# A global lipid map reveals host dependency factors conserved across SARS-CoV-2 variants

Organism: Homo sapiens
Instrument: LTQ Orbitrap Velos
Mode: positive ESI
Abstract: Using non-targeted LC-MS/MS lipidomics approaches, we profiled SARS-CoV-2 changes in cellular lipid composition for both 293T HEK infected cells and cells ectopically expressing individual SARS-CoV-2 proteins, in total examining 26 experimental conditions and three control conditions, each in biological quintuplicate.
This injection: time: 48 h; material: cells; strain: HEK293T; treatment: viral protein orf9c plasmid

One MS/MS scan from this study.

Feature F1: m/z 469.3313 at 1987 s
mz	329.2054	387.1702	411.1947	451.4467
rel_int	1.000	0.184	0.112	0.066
Ion formula probably C28H46NaO4+. A better scan would help confirm this. Much of the strong signal is not assigned to this ion.
